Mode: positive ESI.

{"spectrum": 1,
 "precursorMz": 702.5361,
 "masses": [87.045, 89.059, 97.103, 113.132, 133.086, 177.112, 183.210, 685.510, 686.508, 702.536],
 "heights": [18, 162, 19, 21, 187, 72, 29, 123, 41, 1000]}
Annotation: [M+NH4]+ of C35H72O12; a weak lead is CCCCCCCCCCCCCOCCOCCOCCOCCOCCOCCOCCOCCOCCOCCOCCO or something close to it. Likely class: Organooxygen compounds. Estimated probability 0.52. Eluted at 416 s.
Possible structures for C35H72O12 [M+NH4]+ (probability): CCCCCCCCCCCCCOCCOCCOCCOCCOCCOCCOCCOCCOCCOCCOCCO (0.41); CC(C)CCCCCCCCCCOCCOCCOCCOCCOCCOCCOCCOCCOCCOCCOCCO (0.07); other (0.52)
Annotated peaks: 87.045 C4H7O2+; 89.059 C4H9O2+; 113.132 C8H17+; 177.112 C8H17O4+; 183.210 C13H27+; 685.510 C35H73O12+ (loss of NH3); 702.536 C35H76NO12+ precursor

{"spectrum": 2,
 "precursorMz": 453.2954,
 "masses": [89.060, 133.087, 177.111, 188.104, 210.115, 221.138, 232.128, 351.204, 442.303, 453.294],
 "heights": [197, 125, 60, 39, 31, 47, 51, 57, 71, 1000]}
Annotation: By mass alone: 89.060 C4H9O2+. Eluted at 412 s.

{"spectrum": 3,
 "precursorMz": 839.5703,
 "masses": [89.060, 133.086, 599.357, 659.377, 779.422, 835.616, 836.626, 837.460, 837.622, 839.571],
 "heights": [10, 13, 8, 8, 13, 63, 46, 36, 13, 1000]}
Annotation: Tentative composition C41H84NaO15+. Another ion of the same compound would help confirm this. Eluted at 412 s.

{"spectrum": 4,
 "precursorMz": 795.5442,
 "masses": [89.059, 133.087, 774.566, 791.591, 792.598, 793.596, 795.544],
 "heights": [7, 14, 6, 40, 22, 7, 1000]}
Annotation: Composition C39H80NaO14+; not identified further. Another ion of the same compound would help confirm this. Eluted at 414 s.

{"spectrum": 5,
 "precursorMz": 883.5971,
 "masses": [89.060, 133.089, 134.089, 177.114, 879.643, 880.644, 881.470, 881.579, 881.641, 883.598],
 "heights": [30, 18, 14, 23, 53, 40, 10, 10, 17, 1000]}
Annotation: Tentative composition C43H88NaO16+. Another ion of the same compound would help confirm this. Eluted at 413 s.

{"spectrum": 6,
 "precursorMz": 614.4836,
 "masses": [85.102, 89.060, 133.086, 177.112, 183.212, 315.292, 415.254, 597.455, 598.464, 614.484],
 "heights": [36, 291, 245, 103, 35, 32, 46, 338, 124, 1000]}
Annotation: [M+NH4]+ of C31H64O10; a weak lead is CCCCCCCCCCCCCOCCOCCOCCOCCOCCOCCOCCOCCOCCO or something close to it. Likely class: Organooxygen compounds. Estimated probability 0.51. Eluted at 417 s.
Possible structures for C31H64O10 [M+NH4]+ (probability): CCCCCCCCCCCCCOCCOCCOCCOCCOCCOCCOCCOCCOCCO (0.37); CC(C)CCCCCCCCCCOCCOCCOCCOCCOCCOCCOCCOCCOCCO (0.06); CCCCCCCCCCC(C)COCCOCCOCCOCCOCCOCCOCCOCCOCCO (0.04); other (0.53)
Annotated peaks: 85.102 C6H13+; 89.060 C4H9O2+; 177.112 C8H17O4+; 415.254 C18H39O10+; 597.455 C31H65O10+ (loss of NH3); 614.484 C31H68NO10+ precursor

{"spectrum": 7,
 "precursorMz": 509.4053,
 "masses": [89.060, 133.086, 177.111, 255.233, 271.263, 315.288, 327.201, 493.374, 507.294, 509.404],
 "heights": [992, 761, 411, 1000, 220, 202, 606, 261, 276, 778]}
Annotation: Ion C27H57O8+, likely [M+H]+ of C27H56O8; structure open. Likely class: Organooxygen compounds. Estimated probability 0.95. Eluted at 421 s.
Possible structures for C27H56O8 [M+H]+ (probability): CCCCCCCCCCCCCOCCOCCOCCOCCOCCOCCOCCO (0.20); CC(C)CCCCCCCCCCOCCOCCOCCOCCOCCOCCOCCO (0.05); other (0.75)
Annotated peaks: 271.263 C17H35O2+; 315.288 C19H39O3+; 327.201 C14H31O8+; 493.374 C26H53O8+ (loss of CH4); 509.404 C27H57O8+ precursor

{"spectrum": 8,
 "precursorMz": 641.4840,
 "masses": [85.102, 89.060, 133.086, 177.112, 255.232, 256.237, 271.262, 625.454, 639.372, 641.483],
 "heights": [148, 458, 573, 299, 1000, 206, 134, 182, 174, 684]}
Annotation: Ion C33H69O11+, likely [M+H]+ of C33H68O11; structure open. Likely class: Organooxygen compounds. Estimated probability 0.84. Eluted at 417 s.
Possible structures for C33H68O11 [M+H]+ (probability): C13-Alcohol-10-ethoxylate, CCCCCCCCCCCCCOCCOCCOCCOCCOCCOCCOCCOCCOCCOCCO (0.46); other (0.54)
Annotated peaks: 85.102 C6H13+; 89.060 C4H9O2+; 177.112 C8H17O4+; 255.232 C16H31O2+; 271.262 C17H35O2+; 625.454 C32H65O11+ (loss of CH4); 641.483 C33H69O11+ precursor

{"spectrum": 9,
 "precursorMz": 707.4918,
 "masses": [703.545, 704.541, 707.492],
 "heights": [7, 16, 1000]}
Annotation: Tentative composition C35H72NaO12+. Another ion of the same compound would help confirm this. Eluted at 415 s.

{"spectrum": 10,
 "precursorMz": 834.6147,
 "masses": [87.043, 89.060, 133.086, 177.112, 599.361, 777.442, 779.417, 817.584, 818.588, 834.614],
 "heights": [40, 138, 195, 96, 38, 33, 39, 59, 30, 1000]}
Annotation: Tentative composition C41H88NO15+. Estimated probability 0.68. Eluted at 412 s.
Possible structures for C41H84O15 [M+NH4]+ (probability): CCCCCCCCCCCCCOCCOCCOCCOCCOCCOCCOCCOCCOCCOCCOCCOCCOCCOCCO (0.32); CC(C)CCCCCCCCCCOCCOCCOCCOCCOCCOCCOCCOCCOCCOCCOCCOCCOCCOCCO (0.05); other (0.63)
Annotated peaks: 87.043 C4H7O2+; 89.060 C4H9O2+; 177.112 C8H17O4+; 834.614 C41H88NO15+ precursor

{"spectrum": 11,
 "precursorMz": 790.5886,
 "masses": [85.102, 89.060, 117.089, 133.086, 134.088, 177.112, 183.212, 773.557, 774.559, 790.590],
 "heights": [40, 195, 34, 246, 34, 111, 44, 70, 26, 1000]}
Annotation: Ion C39H84NO14+, likely [M+NH4]+ of C39H80O14; structure open. Likely class: Organooxygen compounds. Estimated probability 0.89. Eluted at 414 s.
Possible structures for C39H80O14 [M+NH4]+ (probability): CCCCCCCCCCCCCOCCOCCOCCOCCOCCOCCOCCOCCOCCOCCOCCOCCOCCO (0.37); CC(C)CCCCCCCCCCOCCOCCOCCOCCOCCOCCOCCOCCOCCOCCOCCOCCOCCO (0.06); other (0.57)
Annotated peaks: 89.060 C4H9O2+; 177.112 C8H17O4+; 790.590 C39H84NO14+ precursor

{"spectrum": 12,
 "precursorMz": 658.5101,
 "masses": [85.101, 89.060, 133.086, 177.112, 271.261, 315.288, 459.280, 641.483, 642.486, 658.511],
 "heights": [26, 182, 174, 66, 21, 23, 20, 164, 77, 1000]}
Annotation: [M+NH4]+ of C33H68O11; a weak lead is C13-Alcohol-10-ethoxylate, CCCCCCCCCCCCCOCCOCCOCCOCCOCCOCCOCCOCCOCCOCCO or something close to it. Likely class: Organooxygen compounds. Estimated probability 0.52. Eluted at 417 s.
Possible structures for C33H68O11 [M+NH4]+ (probability): C13-Alcohol-10-ethoxylate, CCCCCCCCCCCCCOCCOCCOCCOCCOCCOCCOCCOCCOCCOCCO (0.40); CC(C)CCCCCCCCCCOCCOCCOCCOCCOCCOCCOCCOCCOCCOCCO (0.07); other (0.53)
Annotated peaks: 85.101 C6H13+; 89.060 C4H9O2+; 177.112 C8H17O4+; 459.280 C20H43O11+; 641.483 C33H69O11+ (loss of NH3); 658.511 C33H72NO11+ precursor

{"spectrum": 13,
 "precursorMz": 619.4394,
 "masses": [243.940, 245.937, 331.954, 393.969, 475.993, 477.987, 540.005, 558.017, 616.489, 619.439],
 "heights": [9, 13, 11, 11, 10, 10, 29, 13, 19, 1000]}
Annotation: Composition C31H64NaO10+; not identified further. Another ion of the same compound would help confirm this. Eluted at 418 s.

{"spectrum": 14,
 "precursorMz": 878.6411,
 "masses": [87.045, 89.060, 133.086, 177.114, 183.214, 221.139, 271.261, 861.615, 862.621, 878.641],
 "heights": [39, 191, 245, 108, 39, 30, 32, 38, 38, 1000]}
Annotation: Tentative composition C43H92NO16+. A better scan would help confirm this. Estimated probability 0.74. Eluted at 412 s.
Annotated peaks: 87.045 C4H7O2+; 89.060 C4H9O2+; 177.114 C11H15NO+•; 221.139 C10H21O5+; 861.615 C43H89O16+ (loss of NH3); 878.641 C43H92NO16+ precursor

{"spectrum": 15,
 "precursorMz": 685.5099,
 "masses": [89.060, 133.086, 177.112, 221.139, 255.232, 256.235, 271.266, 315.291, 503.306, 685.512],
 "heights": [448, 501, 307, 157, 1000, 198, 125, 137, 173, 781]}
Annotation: Ion C35H73O12+, likely [M+H]+ of C35H72O12; structure open. Likely class: Organooxygen compounds. Estimated probability 0.80. Eluted at 416 s.
Possible structures for C35H72O12 [M+H]+ (probability): CCCCCCCCCCCCCOCCOCCOCCOCCOCCOCCOCCOCCOCCOCCOCCO (0.32); other (0.68)
Annotated peaks: 89.060 C4H9O2+; 177.112 C8H17O4+; 221.139 C10H21O5+; 255.232 C16H31O2+; 315.291 C19H39O3+; 503.306 C22H47O12+; 685.512 C35H73O12+ precursor

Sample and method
Organism or sample type: Homo sapiens
Instrument: maXis
Study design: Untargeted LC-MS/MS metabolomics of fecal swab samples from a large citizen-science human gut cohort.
Material: feces
Extract: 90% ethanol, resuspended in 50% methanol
Clinical group: unhealthy (not otherwise specified)
Project: AmericanGut3K dataset
